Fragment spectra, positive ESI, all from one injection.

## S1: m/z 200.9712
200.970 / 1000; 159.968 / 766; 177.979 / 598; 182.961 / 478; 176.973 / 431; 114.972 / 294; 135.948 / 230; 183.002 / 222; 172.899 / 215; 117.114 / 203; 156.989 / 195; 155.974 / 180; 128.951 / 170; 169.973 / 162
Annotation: Losses from the precursor: H2O to 182.961, C3H2O3 to 114.972. Observed at 46 s.

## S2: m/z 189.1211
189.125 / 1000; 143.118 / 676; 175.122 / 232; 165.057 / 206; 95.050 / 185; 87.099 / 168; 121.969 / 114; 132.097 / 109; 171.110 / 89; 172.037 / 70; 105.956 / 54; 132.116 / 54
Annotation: Composition C8H17N2O3+; not identified further. This scan alone may not settle the call. Observed at 54 s.

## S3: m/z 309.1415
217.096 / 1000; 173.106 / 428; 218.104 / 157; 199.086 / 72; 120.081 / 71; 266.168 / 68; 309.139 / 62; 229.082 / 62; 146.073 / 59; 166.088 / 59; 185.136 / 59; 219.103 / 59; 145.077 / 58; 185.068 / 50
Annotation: Candidate ion formulas, none certain: C15H21N2O5+ (70% of fragment height). Observed at 119 s.

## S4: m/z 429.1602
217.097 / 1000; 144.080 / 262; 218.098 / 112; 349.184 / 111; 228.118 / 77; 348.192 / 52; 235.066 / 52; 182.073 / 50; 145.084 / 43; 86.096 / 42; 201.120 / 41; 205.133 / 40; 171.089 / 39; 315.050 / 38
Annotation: Candidate ion formulas, none certain: C21H25N4O4S+ (93% of fragment height). Observed at 122 s.

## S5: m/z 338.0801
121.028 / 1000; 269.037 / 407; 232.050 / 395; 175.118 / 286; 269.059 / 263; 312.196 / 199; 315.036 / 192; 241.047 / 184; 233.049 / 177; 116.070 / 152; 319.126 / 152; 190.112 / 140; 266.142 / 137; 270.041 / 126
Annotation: Low-mass fragments fit 116.070 C5H10NO2+. Observed at 128 s.

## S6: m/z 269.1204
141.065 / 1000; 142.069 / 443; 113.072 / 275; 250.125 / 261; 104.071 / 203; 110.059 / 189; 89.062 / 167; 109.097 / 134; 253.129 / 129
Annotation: Low-mass fragments fit 113.072 C5H9N2O+, 104.071 C4H10NO2+. Observed at 140 s.

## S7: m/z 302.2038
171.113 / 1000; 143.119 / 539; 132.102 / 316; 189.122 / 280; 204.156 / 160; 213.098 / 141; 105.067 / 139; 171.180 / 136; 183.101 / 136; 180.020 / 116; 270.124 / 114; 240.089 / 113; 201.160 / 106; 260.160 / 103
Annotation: Ion formula probably C14H28N3O4+. This scan alone may not settle the call. Observed at 160 s.
Peak formulas, by exact mass: 105.067 C3H9N2O2+; 132.102 C6H14NO2+; 143.119 C7H15N2O+; 171.113 C8H15N2O2+; 183.101 C10H15O3+; 189.122 C8H17N2O3+; 201.160 C10H21N2O2+; 260.160 C11H22N3O4+ loss of C3H6
Chance of each structure for C14H27N3O4 [M+H]+: CC(C)CC(N)C(=O)NCC(=O)NC(CC(C)C)C(=O)O 0.05; Gly-Leu-Leu, CC(C)CC(NC(=O)C(CC(C)C)NC(=O)CN)C(=O)O 0.04; Gly-Leu-Ile, CCC(C)C(NC(=O)C(CC(C)C)NC(=O)CN)C(=O)O 0.04; none of these 0.87

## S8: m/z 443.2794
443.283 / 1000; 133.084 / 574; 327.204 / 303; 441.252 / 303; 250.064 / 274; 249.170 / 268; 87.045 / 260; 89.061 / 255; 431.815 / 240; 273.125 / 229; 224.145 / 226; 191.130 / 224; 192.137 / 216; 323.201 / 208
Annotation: Low-mass fragments fit 89.061 C4H9O2+, 87.045 C4H7O2+. Observed at 179 s.

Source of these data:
Organism: Homo sapiens
Acquired on: maXis
Preparation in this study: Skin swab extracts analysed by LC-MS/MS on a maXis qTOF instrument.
Sample: material: skin swab extract
Dataset: skin swabs
